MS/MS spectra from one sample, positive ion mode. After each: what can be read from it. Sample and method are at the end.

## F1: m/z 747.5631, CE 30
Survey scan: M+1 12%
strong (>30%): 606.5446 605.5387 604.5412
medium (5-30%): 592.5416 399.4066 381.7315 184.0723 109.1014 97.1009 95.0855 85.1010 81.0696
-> Neutral losses: C2H8NO4P to 606.5446. Low-mass fragments fit 109.1014 C8H13+, 97.1009 C7H13+, 95.0855 C7H11+, 85.1010 C6H13+, 81.0696 C6H9+. It comes off at 872 s.

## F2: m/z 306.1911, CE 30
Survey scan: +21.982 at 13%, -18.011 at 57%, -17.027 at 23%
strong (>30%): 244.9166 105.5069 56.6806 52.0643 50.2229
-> Best ion formula, uncertain: C14H28NO6+. This scan alone may not settle the call. Much of the strong signal is not assigned to this ion. It comes off at 872 s.

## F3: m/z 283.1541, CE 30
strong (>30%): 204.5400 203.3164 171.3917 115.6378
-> Best ion formula, uncertain: C15H23O5+. This ion alone may not settle the call. Much of the strong signal is not assigned to this ion. The spectrum may be mixed. It comes off at 872 s.

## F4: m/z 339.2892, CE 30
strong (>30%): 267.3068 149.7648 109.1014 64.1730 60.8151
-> Composition C21H39O3+; not identified further. This scan alone may not settle the call. Much of the strong signal is not assigned to this ion. The spectrum may be mixed. It comes off at 872 s.

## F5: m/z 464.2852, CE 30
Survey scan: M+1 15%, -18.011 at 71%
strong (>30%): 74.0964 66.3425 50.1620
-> Best ion formula, uncertain: C22H42NO9+. This ion alone may not settle the call. Much of the strong signal is not assigned to this ion. It comes off at 873 s.

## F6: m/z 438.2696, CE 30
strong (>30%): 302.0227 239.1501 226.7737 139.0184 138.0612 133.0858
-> Best ion formula, uncertain: C20H40NO9+. This scan alone may not settle the call. The spectrum may be mixed. It comes off at 873 s.

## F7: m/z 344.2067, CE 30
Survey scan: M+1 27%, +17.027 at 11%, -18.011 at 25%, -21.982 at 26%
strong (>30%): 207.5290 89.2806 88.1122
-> Composition C17H30NO6+; not identified further. This ion alone may not settle the call. It comes off at 873 s.
Peak assignments: 88.1122 = C5H14N+

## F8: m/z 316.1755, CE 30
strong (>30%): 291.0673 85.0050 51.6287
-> Best ion formula, uncertain: C15H26NO6+. This scan alone may not settle the call. Much of the strong signal is not assigned to this ion. The spectrum may be mixed. It comes off at 873 s.

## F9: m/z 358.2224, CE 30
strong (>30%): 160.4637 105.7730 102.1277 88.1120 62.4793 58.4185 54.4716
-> Best ion formula, uncertain: C18H32NO6+. This ion alone may not settle the call. Much of the strong signal is not assigned to this ion. The spectrum may be mixed. It comes off at 874 s.

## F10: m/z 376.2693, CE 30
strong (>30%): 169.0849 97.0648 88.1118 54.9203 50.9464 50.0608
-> Best ion formula, uncertain: C19H38NO6+. This scan alone may not settle the call. The spectrum may be mixed. It comes off at 874 s.
Peak assignments: 169.0849 = C9H13O3+; 97.0648 = C6H9O+; 88.1118 = C5H14N+

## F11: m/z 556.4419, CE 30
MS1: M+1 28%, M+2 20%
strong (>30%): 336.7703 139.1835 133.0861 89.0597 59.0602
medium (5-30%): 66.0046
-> Tentatively Octaethylene glycol monododecyl ether, CCCCCCCCCCCCOCCOCCOCCOCCOCCOCCOCCOCCO or a related isomer (C28H58O9, [M+NH4]+). It comes off at 874 s.
Possible structures for C28H58O9 [M+NH4]+ (probability): Octaethylene glycol monododecyl ether, CCCCCCCCCCCCOCCOCCOCCOCCOCCOCCOCCOCCO (0.41); not listed (0.59)
Peak assignments: 133.0861 = C6H13O3+; 89.0597 = C4H9O2+

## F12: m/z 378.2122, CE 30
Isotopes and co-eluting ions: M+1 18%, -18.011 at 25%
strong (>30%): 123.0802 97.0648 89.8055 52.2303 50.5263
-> Best ion formula, uncertain: C17H32NO8+. This scan alone may not settle the call. It comes off at 874 s.
Possible structures for C17H28O8 [M+NH4]+ (probability): C(OCC(COCC1CO1)(COCC1CO1)COCC1CO1)C1CO1 (0.20); not listed (0.80)
Peak assignments: 123.0802 = C8H11O+; 97.0648 = C6H9O+

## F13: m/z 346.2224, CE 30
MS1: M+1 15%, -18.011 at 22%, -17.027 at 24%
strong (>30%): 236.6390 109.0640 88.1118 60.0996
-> Best ion formula, uncertain: C17H32NO6+. This scan alone may not settle the call. It comes off at 874 s.
Peak assignments: 109.0640 = C7H9O+; 88.1118 = C5H14N+

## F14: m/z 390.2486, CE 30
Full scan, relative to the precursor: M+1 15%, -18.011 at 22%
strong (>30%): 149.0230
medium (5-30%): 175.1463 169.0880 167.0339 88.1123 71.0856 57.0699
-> Best ion formula, uncertain: C19H36NO7+. The call may need more than this one scan. It comes off at 874 s.
Peak assignments: 167.0339 = C8H7O4+; 149.0230 = C8H5O3+; 71.0856 = C5H11+; 57.0699 = C4H9+

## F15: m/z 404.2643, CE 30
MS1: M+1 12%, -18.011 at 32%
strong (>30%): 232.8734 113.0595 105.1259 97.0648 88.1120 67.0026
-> Best ion formula, uncertain: C20H38NO7+. This ion alone may not settle the call. It comes off at 875 s.
Peak assignments: 113.0595 = C6H9O2+; 97.0648 = C6H9O+; 88.1120 = C5H14N+; 67.0026 = H3O4+

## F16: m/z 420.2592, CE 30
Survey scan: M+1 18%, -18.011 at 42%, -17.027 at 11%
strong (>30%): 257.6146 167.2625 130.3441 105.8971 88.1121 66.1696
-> Best ion formula, uncertain: C20H38NO8+. This ion alone may not settle the call. Much of the strong signal is not assigned to this ion. It comes off at 875 s.

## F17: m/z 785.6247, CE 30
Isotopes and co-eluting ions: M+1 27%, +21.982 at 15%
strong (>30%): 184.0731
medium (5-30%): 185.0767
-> Best ion formula, uncertain: C45H87NO7P+. It comes off at 875 s.

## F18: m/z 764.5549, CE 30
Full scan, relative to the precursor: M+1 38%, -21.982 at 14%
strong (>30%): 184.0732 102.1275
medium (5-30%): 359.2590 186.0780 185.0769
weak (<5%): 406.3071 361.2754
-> Best ion formula, uncertain: C42H80NNaO7P+. This ion alone may not settle the call. It comes off at 875 s.
Peak assignments: 359.2590 = C26H33N+•; 102.1275 = C6H16N+

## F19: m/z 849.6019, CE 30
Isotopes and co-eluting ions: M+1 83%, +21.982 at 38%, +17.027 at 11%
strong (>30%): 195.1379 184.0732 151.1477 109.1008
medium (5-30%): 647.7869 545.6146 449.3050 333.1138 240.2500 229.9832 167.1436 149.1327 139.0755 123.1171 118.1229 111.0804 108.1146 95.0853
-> Low-mass fragments fit 151.1477 C11H19+, 149.1327 C11H17+, 139.0755 C8H11O2+, 111.0804 C7H11O+, 109.1008 C8H13+, 95.0853 C7H11+. It comes off at 875 s.

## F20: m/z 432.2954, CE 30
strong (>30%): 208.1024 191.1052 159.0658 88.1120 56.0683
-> Best ion formula, uncertain: C22H42NO7+. This scan alone may not settle the call. The spectrum may be mixed. It comes off at 875 s.
Peak assignments: 159.0658 = C7H11O4+; 88.1120 = C5H14N+

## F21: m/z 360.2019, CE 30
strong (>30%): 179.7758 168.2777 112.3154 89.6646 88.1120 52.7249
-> Best ion formula, uncertain: C17H30NO7+. This ion alone may not settle the call. Much of the strong signal is not assigned to this ion. The spectrum may be mixed. It comes off at 875 s.

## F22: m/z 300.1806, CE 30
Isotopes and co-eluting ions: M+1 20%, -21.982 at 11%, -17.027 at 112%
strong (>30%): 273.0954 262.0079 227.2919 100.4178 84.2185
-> Best ion formula, uncertain: C15H26NO5+. This scan alone may not settle the call. Much of the strong signal is not assigned to this ion. It comes off at 875 s.

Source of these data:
Source: Caenorhabditis elegans
Acquired on: Thermo Orbitrap ID-X Tribrid
This injection: method: positive mode lipidomics, C18; genotype: osm-8(dr170) ptr-23(dr180) double mutant; time: day 1 adult; medium: NGM plates with OP50, 51 mM NaCl; material: whole worms (day 1 adults); sample source: C.Elegans tissue
Title: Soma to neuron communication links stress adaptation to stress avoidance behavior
